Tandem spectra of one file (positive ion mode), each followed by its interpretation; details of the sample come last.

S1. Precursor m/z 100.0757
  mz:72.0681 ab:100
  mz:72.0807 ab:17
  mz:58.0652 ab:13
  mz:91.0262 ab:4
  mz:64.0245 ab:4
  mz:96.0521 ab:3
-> Ion formula C5H10NO+; adduct and structure open. Some main peaks are unassigned, so the spectrum may be mixed. Retention 0.2 min.

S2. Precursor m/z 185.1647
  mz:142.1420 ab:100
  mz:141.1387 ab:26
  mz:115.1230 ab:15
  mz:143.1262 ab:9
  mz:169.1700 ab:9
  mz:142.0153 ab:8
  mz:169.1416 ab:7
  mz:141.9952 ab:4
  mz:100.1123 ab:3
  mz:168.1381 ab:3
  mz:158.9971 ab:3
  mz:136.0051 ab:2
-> Ion formula C10H21N2O+; adduct and structure open. Some main peaks are unassigned, so the spectrum may be mixed. Retention 0.4 min.

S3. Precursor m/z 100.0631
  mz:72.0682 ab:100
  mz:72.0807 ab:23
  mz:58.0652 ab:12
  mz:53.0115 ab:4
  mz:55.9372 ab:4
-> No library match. No formula scored well. Precursor loses CO to 72.0682. Small ions: 58.0652 C3H8N+. Retention 0.5 min.

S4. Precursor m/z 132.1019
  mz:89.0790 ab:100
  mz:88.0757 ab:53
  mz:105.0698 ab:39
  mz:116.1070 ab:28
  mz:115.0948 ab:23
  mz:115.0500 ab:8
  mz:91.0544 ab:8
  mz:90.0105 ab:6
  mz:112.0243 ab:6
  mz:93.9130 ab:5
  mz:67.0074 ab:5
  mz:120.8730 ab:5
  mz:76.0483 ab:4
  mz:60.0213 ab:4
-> Ion C6H14NO2+, likely [M+H]+ of C6H13NO2; structure open. Some main peaks are unassigned, so the spectrum may be mixed. Retention 0.9 min.

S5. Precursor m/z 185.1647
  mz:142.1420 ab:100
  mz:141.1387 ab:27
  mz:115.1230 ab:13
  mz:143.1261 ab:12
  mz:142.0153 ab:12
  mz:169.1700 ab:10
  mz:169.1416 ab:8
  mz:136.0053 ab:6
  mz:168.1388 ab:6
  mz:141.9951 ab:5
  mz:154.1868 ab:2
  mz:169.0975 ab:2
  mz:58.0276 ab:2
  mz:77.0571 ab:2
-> Ion formula C10H21N2O+; adduct and structure open. Some main peaks are unassigned, so the spectrum may be mixed. Retention 1.0 min.

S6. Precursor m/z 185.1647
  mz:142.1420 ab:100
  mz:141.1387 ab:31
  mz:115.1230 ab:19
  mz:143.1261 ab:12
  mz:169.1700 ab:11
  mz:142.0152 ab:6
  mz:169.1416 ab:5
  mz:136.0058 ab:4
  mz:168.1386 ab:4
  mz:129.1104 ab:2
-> Ion formula C10H21N2O+; adduct and structure open. Some main peaks are unassigned, so the spectrum may be mixed. Retention 1.5 min.

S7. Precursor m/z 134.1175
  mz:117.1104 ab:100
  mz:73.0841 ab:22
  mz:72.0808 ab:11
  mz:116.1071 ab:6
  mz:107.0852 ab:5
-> Ion formula C6H16NO2+; adduct and structure open. Some main peaks are unassigned, so the spectrum may be mixed. Retention 2.1 min.

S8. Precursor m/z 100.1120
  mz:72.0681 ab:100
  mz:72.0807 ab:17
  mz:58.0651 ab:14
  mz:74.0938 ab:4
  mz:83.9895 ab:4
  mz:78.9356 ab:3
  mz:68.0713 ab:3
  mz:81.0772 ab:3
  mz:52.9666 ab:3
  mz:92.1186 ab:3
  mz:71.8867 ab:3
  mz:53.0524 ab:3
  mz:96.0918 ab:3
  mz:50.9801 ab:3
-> Ion formula probably C6H14N+. This spectrum alone may not be enough to confirm it. Some main peaks are unassigned, so the spectrum may be mixed. Retention 2.4 min.

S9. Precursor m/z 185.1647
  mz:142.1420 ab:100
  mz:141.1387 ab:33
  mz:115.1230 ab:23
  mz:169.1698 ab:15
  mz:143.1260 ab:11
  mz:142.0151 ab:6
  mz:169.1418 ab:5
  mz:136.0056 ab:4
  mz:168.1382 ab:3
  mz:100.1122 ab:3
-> Ion formula C10H21N2O+; adduct and structure open. Some main peaks are unassigned, so the spectrum may be mixed. Retention 2.6 min.

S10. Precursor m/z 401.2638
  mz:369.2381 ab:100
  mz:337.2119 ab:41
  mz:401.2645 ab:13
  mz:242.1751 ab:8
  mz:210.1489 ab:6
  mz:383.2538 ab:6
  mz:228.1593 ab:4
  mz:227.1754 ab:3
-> Tentatively COC(=O)CCCCC(=O)NCCCCCCNC(=O)CCCCC(=O)OC or a related isomer (C20H36N2O6, [M+H]+). Class: Fatty Acyls. Retention 2.6 min.
Structure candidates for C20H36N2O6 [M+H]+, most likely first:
- COC(=O)CCCCC(=O)NCCCCCCNC(=O)CCCCC(=O)OC, p=0.26
- not listed, p=0.74
Peak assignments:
- m/z 401.2645 precursor
- m/z 383.2538 C20H35N2O5+ loss of H2O
- m/z 369.2381 C19H33N2O5+ loss of CH4O
- m/z 337.2119 C18H29N2O4+ loss of C2H8O2
- m/z 242.1751 C13H24NO3+ loss of C7H13NO3
- m/z 228.1593 C12H22NO3+ loss of C8H15NO3
- m/z 210.1489 C12H20NO2+ loss of C8H17NO4

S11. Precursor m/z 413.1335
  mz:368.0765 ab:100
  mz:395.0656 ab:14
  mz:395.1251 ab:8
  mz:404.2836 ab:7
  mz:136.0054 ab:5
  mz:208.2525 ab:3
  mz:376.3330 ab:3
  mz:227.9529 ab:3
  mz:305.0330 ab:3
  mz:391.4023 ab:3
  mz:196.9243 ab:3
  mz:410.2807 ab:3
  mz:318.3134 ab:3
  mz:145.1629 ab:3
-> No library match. Formula candidates: C21H21N2O7+ 0.62. The first would be C21H20N2O7 as [M+H]+. Assuming C21H21N2O7+: assigned ions: 395.1251 C21H19N2O6+, 368.0765 C19H14NO7+. Precursor loses C2H7N to 368.0765. Retention 3.0 min.

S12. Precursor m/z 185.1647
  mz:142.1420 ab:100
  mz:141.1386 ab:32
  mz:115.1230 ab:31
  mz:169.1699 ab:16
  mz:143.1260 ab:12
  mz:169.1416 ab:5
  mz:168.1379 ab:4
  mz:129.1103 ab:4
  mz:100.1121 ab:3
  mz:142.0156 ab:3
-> Ion formula C10H21N2O+; adduct and structure open. Some main peaks are unassigned, so the spectrum may be mixed. Retention 3.1 min.

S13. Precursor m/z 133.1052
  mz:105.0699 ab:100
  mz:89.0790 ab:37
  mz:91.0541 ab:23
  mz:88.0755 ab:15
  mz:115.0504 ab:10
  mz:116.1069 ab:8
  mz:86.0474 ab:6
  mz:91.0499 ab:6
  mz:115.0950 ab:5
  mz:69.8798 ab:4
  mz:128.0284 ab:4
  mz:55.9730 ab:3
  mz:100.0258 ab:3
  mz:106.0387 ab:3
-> Ion formula probably C6H14NO2+. What was isolated is the M+1 isotope of that ion. Retention 3.2 min.

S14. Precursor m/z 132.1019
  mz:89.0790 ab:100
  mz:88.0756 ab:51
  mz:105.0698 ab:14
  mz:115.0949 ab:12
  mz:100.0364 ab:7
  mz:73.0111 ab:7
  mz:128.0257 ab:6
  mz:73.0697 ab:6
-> Ion C6H14NO2+, likely [M+H]+ of C6H13NO2; structure open. Some main peaks are unassigned, so the spectrum may be mixed. Retention 3.7 min.

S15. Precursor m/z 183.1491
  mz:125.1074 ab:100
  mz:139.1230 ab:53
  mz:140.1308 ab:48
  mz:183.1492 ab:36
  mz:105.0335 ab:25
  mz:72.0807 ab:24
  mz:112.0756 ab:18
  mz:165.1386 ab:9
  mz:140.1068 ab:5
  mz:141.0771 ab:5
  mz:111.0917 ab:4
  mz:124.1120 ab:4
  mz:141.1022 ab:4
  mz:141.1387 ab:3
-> Ion C10H19N2O+, likely [M+H]+ of C10H18N2O; structure open. Retention 4.0 min.
Peak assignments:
- m/z 183.1492 precursor
- m/z 165.1386 C10H17N2+ loss of H2O
- m/z 140.1068 C8H14NO+ loss of C2H5N
- m/z 139.1230 C8H15N2+ loss of C2H4O
- m/z 125.1074 C7H13N2+ loss of C3H6O
- m/z 112.0756 C6H10NO+ loss of C4H9N
- m/z 111.0917 C6H11N2+ loss of C4H8O
- m/z 72.0807 C4H10N+ loss of C6H9NO

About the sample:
Source given for the study: environmental samples
MS platform: LTQ Orbitrap Velos Pro
Microcosm type: abiotic
Setting: West Elk stream
Time: day 0
Material: stream water
Health: hydraulic fracturing unimpacted
Treatment: DBNPA biocide
Data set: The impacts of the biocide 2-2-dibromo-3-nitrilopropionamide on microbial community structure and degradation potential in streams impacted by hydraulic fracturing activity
Keywords: DBNPA, small molecule, bromine, stream water, fracking, metabolite
Accession: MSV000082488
